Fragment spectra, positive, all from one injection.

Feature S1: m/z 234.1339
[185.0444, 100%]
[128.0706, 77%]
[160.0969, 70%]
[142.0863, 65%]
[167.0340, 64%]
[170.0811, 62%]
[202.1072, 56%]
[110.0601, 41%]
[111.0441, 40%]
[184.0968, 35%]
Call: C10H20NO5+; most likely C10H19NO5 as [M+H]+. No structure assigned. (p = 0.92). tR 120 s.
Annotated peaks: 202.1072: C9H16NO4+ (CH4O lost); 184.0968: C9H14NO3+ (CH6O2 lost); 170.0811: C8H12NO3+ (C2H8O2 lost); 160.0969: C7H14NO3+ (C3H6O2 lost); 142.0863: C7H12NO2+ (C3H8O3 lost); 128.0706: C6H10NO2+ (C4H10O3 lost); 111.0441: C6H7O2+ (C4H13NO3 lost); 110.0601: C6H8NO+ (C4H12O4 lost)

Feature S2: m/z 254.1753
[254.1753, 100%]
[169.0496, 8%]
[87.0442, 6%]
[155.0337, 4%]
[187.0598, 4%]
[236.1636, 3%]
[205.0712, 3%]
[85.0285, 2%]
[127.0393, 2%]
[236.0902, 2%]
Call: Precursor loses H2O to 236.1636. Low-mass fragments fit 127.0393 C6H7O3+, 87.0442 C4H7O2+, 85.0285 C4H5O2+. No formula scored well. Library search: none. tR 120 s.

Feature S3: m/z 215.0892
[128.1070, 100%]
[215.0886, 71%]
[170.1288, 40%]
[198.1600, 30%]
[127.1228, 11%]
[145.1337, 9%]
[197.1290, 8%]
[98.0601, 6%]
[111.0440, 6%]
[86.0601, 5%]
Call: Best ion formula, uncertain: C8H16NaO5+. The call may need more than this one scan. tR 120 s.

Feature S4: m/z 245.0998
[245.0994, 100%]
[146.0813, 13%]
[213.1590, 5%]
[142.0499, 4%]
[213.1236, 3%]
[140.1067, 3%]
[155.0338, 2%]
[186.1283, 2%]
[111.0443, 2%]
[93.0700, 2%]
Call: Low-mass fragments fit 140.1067 C8H14NO+, 93.0700 C7H9+. No formula scored well. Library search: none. tR 121 s.

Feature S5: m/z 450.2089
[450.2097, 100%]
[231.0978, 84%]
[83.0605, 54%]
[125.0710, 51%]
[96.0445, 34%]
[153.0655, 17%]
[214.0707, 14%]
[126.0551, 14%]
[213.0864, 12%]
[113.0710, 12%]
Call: Candidate ion formulas, none certain: C18H32N3O10+ 0.57. Top candidate: [M+H]+ of C18H31N3O10. Under C18H32N3O10+: fragments: 231.0978 C9H15N2O5+, 214.0707 C9H12NO5+, 213.0864 C9H13N2O4+, 153.0655 C7H9N2O2+, 126.0551 C6H8NO2+, 125.0710 C6H9N2O+, 113.0710 C5H9N2O+, 96.0445 C5H6NO+, 83.0605 C4H7N2+. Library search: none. tR 126 s.

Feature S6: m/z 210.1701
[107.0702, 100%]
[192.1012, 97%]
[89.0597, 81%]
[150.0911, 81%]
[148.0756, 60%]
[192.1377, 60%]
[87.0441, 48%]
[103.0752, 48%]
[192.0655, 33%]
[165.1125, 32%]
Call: Precursor loses C2H7N to 165.1125. Low-mass fragments fit 165.1125 C7H17O4+, 107.0702 C4H11O3+. No formula scored well. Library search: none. tR 128 s.

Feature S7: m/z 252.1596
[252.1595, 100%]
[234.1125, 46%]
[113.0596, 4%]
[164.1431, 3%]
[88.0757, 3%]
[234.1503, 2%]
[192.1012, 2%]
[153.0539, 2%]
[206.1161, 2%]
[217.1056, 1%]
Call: Best ion formula, uncertain: C14H22NO3+. tR 129 s.

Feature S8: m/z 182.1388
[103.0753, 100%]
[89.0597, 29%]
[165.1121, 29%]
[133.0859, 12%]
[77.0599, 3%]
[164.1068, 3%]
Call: Likely Triethylene glycol monomethyl ether, COCCOCCOCCO (C7H16O4, [M+NH4]+). Class: Organooxygen compounds. (p = 0.80). tR 129 s.
Annotated peaks: 165.1121: C7H17O4+ (NH3 lost); 133.0859: C6H13O3+ (CH7NO lost); 103.0753: C5H11O2+ (piece *CCOCCOC); 89.0597: C4H9O2+ (C3H11NO2 lost)
Ranked candidates for C7H16O4 [M+NH4]+: Triethylene glycol monomethyl ether, COCCOCCOCCO: 0.80; none of these: 0.20

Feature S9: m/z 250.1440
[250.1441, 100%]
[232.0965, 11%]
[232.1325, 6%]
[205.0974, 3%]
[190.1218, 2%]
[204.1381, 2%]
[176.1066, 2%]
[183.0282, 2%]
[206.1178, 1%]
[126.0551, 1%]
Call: Best ion formula, uncertain: C14H20NO3+. (p = 0.89). tR 132 s.
Annotated peaks: 250.1441: C14H20NO3+ (precursor); 232.1325: C14H18NO2+ (H2O lost); 206.1178: C12H16NO2+ (C2H4O lost); 204.1381: C13H18NO+ (CH2O2 lost); 190.1218: C12H16NO+ (C2H4O2 lost); 176.1066: C11H14NO+ (C3H6O2 lost); 126.0551: C6H8NO2+ (C8H12O lost)

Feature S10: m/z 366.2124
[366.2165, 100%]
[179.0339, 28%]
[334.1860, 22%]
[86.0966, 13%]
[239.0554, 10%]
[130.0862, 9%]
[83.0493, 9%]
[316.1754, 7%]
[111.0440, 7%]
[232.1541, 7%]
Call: Precursor loses CH4O to 334.1860. Low-mass fragments fit 130.0862 C6H12NO2+, 111.0440 C6H7O2+, 86.0966 C5H12N+, 83.0493 C5H7O+. No formula scored well. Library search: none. tR 133 s.

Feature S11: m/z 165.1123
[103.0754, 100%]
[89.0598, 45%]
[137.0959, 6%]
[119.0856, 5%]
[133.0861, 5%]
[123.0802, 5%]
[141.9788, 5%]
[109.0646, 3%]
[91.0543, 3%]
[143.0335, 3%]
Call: [M+H]+ of C7H16O4; a weak lead is Triethylene glycol monomethyl ether, COCCOCCOCCO or something close to it. (p = 0.51). tR 134 s.
Annotated peaks: 133.0861: C6H13O3+ (CH4O lost); 103.0754: C5H11O2+ (C2H6O2 lost); 89.0598: C4H9O2+ (C3H8O2 lost)
Ranked candidates for C7H16O4 [M+H]+: Triethylene glycol monomethyl ether, COCCOCCOCCO: 0.10; none of these: 0.90

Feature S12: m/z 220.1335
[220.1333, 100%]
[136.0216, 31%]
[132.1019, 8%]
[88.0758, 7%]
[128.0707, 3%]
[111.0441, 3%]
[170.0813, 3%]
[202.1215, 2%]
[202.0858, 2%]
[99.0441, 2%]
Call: C13H18NO2+; most likely C13H17NO2 as [M+H]+. No structure assigned. tR 138 s.

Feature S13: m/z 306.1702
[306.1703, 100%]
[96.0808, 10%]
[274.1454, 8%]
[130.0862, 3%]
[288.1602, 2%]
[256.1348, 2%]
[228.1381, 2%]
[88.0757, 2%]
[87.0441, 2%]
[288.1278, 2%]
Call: C17H24NO4+; most likely C17H23NO4 as [M+H]+. No structure assigned. (p = 0.82). tR 139 s.
Annotated peaks: 306.1703: C17H24NO4+ (precursor); 288.1602: C17H22NO3+ (H2O lost); 228.1381: C15H18NO+ (C2H6O3 lost); 130.0862: C6H12NO2+ (C11H12O2 lost); 96.0808: C6H10N+; 88.0757: C4H10NO+; 87.0441: C4H7O2+
Ranked candidates for C17H23NO4 [M+H]+: COC1CC=C2CCN3CCCC4(O)COC(=O)C=C4C23C1: 0.13; none of these: 0.87

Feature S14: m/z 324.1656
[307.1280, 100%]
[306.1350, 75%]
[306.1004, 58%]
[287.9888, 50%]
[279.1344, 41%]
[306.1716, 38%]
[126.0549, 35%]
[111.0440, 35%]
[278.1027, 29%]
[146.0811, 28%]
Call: The ion is C13H26NO8+. This ion alone may not settle the call. (p = 0.96). tR 140 s.
Annotated peaks: 146.0811: C6H12NO3+ (C7H14O5 lost); 126.0549: C6H8NO2+ (C7H18O6 lost); 111.0440: C6H7O2+

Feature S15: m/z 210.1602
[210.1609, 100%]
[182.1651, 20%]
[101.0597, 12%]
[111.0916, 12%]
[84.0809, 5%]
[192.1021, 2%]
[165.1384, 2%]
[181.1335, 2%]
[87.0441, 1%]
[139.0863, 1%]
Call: C11H20N3O+; most likely C11H19N3O as [M+H]+. No structure assigned. Class: Carboxylic acids and derivatives. (p = 0.72). tR 144 s.
Annotated peaks: 210.1609: C11H20N3O+ (precursor); 182.1651: C10H20N3+ (CO lost); 181.1335: C10H17N2O+ (CH3N lost); 165.1384: C10H17N2+ (CH3NO lost); 139.0863: C7H11N2O+ (C4H9N lost); 111.0916: C6H11N2+ (C5H9NO lost); 84.0809: C5H10N+ (C6H10N2O lost)

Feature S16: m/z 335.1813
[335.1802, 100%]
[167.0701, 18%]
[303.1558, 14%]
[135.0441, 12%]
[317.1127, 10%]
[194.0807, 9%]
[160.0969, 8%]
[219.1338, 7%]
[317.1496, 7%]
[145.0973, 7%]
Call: Precursor loses CH4O to 303.1558. Low-mass fragments fit 160.0969 C7H14NO3+, 145.0973 C6H13N2O2+. No formula scored well. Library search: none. tR 144 s.

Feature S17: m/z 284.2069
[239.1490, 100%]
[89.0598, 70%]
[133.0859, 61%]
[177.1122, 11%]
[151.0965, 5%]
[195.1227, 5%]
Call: Tentatively 3,6,9,12,15-Pentaoxaheptadecan-1-ol, CCOCCOCCOCCOCCOCCO (C12H26O6, [M+NH4]+). Class: Organooxygen compounds. (p = 0.55). tR 148 s.
Annotated peaks: 239.1490: C10H23O6+ (C2H7N lost); 195.1227: C8H19O5+ (C4H11NO lost); 151.0965: C6H15O4+ (C6H15NO2 lost); 133.0859: C6H13O3+ (C6H17NO3 lost); 89.0598: C4H9O2+ (C8H21NO4 lost)
Ranked candidates for C12H26O6 [M+NH4]+: 3,6,9,12,15-Pentaoxaheptadecan-1-ol, CCOCCOCCOCCOCCOCCO: 0.55; none of these: 0.45

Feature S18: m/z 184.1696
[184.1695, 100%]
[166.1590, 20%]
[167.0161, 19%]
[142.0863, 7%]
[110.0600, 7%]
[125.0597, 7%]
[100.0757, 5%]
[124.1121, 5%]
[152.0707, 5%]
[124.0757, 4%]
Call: C11H22NO+; most likely C11H21NO as [M+H]+. No structure assigned. tR 149 s.

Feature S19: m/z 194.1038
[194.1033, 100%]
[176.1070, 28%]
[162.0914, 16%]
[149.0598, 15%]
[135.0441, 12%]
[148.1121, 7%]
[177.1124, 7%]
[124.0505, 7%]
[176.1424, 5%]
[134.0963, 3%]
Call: Best ion formula, uncertain: C8H12N5O+. The call may need more than this one scan. tR 151 s.

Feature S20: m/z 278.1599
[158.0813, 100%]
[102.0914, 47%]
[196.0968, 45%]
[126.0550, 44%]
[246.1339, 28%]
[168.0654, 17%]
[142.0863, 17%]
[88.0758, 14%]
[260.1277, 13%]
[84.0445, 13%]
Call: C12H24NO6+; most likely C12H23NO6 as [M+H]+. No structure assigned. (p = 0.86). tR 151 s.
Annotated peaks: 246.1339: C11H20NO5+ (CH4O lost); 196.0968: C10H14NO3+ (C2H10O3 lost); 158.0813: C7H12NO3+ (C5H12O3 lost); 142.0863: C7H12NO2+ (C5H12O4 lost); 126.0550: C6H8NO2+ (C6H16O4 lost); 102.0914: C5H12NO+ (C7H12O5 lost); 88.0758: C4H10NO+ (C8H14O5 lost); 84.0445: C4H6NO+ (C8H18O5 lost)

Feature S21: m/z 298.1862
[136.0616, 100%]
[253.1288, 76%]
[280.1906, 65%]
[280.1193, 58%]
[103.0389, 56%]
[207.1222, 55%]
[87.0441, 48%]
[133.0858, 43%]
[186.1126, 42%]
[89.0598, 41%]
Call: The ion is C12H28NO7+. A better scan would help confirm this. (p = 0.94). tR 154 s.
Annotated peaks: 253.1288: C10H21O7+ (C2H7N lost); 207.1222: C9H19O5+ (C3H9NO2 lost); 186.1126: C9H16NO3+ (C3H12O4 lost); 133.0858: C6H13O3+ (C6H15NO4 lost); 103.0389: C4H7O3+ (C8H21NO4 lost); 89.0598: C4H9O2+; 87.0441: C4H7O2+

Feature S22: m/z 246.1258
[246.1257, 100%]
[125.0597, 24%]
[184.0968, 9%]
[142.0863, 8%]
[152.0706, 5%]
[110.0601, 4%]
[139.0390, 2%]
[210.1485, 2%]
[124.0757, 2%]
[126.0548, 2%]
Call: Low-mass fragments fit 142.0863 C7H12NO2+, 126.0548 C6H8NO2+, 125.0597 C7H9O2+, 124.0757 C7H10NO+, 110.0601 C6H8NO+. No formula scored well. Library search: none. tR 154 s.

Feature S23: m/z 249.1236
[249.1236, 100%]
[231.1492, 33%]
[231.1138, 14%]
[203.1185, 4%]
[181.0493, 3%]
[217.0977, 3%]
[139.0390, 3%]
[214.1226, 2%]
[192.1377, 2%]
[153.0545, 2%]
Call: The ion is C13H17N2O3+. tR 156 s.

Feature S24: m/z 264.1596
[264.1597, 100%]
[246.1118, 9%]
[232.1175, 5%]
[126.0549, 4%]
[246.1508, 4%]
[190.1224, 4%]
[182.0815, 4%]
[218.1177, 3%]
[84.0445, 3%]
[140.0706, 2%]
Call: Best ion formula, uncertain: C15H22NO3+. (p = 0.75). tR 157 s.
Annotated peaks: 264.1597: C15H22NO3+ (precursor); 218.1177: C13H16NO2+ (C2H6O lost); 190.1224: C12H16NO+ (C3H6O2 lost); 182.0815: C9H12NO3+ (C6H10 lost); 140.0706: C7H10NO2+ (C8H12O lost); 126.0549: C6H8NO2+ (C9H14O lost); 84.0445: C4H6NO+ (C11H16O2 lost)

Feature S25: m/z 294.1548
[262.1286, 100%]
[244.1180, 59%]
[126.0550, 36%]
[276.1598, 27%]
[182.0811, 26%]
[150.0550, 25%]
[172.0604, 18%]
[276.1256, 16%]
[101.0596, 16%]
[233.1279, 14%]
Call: C12H24NO7+; most likely C12H23NO7 as [M+H]+. No structure assigned. Class: Organooxygen compounds. (p = 0.88). tR 157 s.
Annotated peaks: 262.1286: C11H20NO6+ (CH4O lost); 244.1180: C11H18NO5+ (CH6O2 lost); 182.0811: C9H12NO3+ (C3H12O4 lost); 150.0550: C8H8NO2+ (C4H16O5 lost); 126.0550: C6H8NO2+ (C6H16O5 lost); 101.0596: C5H9O2+ (C7H15NO5 lost)

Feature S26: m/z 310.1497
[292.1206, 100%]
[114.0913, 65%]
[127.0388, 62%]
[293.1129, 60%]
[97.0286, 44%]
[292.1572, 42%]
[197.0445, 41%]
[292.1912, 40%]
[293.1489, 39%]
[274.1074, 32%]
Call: Low-mass fragments fit 114.0913 C6H12NO+, 97.0286 C5H5O2+. No formula scored well. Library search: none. tR 160 s.

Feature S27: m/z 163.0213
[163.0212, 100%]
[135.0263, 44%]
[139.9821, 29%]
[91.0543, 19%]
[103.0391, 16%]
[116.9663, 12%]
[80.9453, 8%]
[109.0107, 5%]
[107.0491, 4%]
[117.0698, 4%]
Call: Precursor loses CO to 135.0263. Low-mass fragments fit 91.0543 C7H7+. No formula scored well. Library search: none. tR 163 s.

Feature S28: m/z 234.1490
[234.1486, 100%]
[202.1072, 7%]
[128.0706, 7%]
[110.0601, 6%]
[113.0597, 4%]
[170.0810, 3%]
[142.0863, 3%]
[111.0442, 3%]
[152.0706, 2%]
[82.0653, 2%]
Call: The ion is C14H20NO2+. (p = 0.99). tR 164 s.
Annotated peaks: 234.1486: C14H20NO2+ (precursor); 152.0706: C8H10NO2+ (C6H10 lost); 142.0863: C7H12NO2+ (C7H8 lost); 128.0706: C6H10NO2+ (C8H10 lost); 113.0597: C6H9O2+ (C8H11N lost); 111.0442: C6H7O2+ (C8H13N lost); 110.0601: C6H8NO+ (C8H12O lost); 82.0653: C5H8N+ (C9H12O2 lost)

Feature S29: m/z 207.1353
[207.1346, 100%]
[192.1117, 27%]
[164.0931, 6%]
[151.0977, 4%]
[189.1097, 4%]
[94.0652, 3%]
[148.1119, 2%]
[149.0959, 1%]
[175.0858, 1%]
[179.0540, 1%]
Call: Best ion formula, uncertain: C9H15N6+. (p = 0.55). tR 164 s.
Annotated peaks: 207.1346: C9H15N6+ (precursor); 192.1117: C8H12N6+•; 164.0931: C7H10N5+ (C2H5N lost); 151.0977: C7H11N4+ (C2H4N2 lost); 94.0652: C6H8N+ (C3H7N5 lost)

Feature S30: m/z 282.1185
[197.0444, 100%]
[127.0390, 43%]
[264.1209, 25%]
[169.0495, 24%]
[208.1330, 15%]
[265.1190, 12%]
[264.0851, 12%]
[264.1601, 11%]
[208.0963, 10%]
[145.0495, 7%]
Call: C10H20NO8+; most likely C10H16O8 as [M+NH4]+. No structure assigned. (p = 0.88). tR 165 s.
Annotated peaks: 197.0444: C9H9O5+ (CH11NO3 lost); 169.0495: C8H9O4+ (C2H11NO4 lost); 145.0495: C6H9O4+ (C4H11NO4 lost); 127.0390: C6H7O3+ (C4H13NO5 lost)

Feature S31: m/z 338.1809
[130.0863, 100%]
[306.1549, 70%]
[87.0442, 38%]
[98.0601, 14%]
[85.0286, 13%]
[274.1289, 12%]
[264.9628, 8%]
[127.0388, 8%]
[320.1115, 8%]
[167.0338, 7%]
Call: C14H28NO8+; most likely C14H27NO8 as [M+H]+. No structure assigned. A better scan would help confirm this. (p = 0.82). tR 165 s.
Annotated peaks: 306.1549: C13H24NO7+ (CH4O lost); 274.1289: C12H20NO6+ (C2H8O2 lost); 167.0338: C8H7O4+ (C6H21NO4 lost); 130.0863: C6H12NO2+; 127.0388: C6H7O3+; 98.0601: C5H8NO+; 87.0442: C4H7O2+; 85.0286: C4H5O2+

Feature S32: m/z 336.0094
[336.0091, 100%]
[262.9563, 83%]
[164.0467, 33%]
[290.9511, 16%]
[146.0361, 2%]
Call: Precursor loses C2H7N to 290.9511. Candidate ion formulas, none certain: C8H12NNaO10P+ 0.43; C15H11ClNO4S+ 0.13. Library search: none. tR 167 s.

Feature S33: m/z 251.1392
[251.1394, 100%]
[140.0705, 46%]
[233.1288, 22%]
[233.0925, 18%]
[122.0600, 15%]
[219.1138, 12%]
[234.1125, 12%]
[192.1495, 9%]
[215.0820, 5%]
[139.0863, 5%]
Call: C13H19N2O3+; most likely C13H18N2O3 as [M+H]+. No structure assigned. (p = 0.87). tR 169 s.
Annotated peaks: 251.1394: C13H19N2O3+ (precursor); 234.1125: C13H16NO3+ (NH3 lost); 233.1288: C13H17N2O2+ (H2O lost); 219.1138: C12H15N2O2+ (CH4O lost); 140.0705: C7H10NO2+ (C6H9NO lost); 139.0863: C7H11N2O+ (C6H8O2 lost); 122.0600: C7H8NO+ (C6H11NO2 lost)
Ranked candidates for C13H18N2O3 [M+H]+: Cladosin C (major tautomer), CC(C)=C1NC(=O)C(C(=N)C=CCC(C)O)=C1O: 0.14; none of these: 0.86

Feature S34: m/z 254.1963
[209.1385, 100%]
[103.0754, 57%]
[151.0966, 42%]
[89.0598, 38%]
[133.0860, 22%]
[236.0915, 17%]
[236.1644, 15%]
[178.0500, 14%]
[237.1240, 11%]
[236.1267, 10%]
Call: C11H28NO5+; most likely C11H24O5 as [M+NH4]+. No structure assigned. (p = 0.84). tR 170 s.
Annotated peaks: 209.1385: C9H21O5+ (C2H7N lost); 151.0966: C6H15O4+ (C5H13NO lost); 133.0860: C6H13O3+ (C5H15NO2 lost); 103.0754: C5H11O2+ (C6H17NO3 lost); 89.0598: C4H9O2+ (C7H19NO3 lost)

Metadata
Source given for the study: environmental samples
Acquired on: Q Exactive
Preparation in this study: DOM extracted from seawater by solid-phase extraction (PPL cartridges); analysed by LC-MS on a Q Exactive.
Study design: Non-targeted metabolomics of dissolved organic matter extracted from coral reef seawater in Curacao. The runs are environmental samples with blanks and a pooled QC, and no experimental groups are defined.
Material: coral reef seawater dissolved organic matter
Setting: coral reef
Extract: solid-phase extraction (PPL)
Method: Q Exactive LC-MS
Title: DOM - Curacao Coral Reef
Keywords: DOM, Coral Reef, Curacao, non-targted Metabolomics
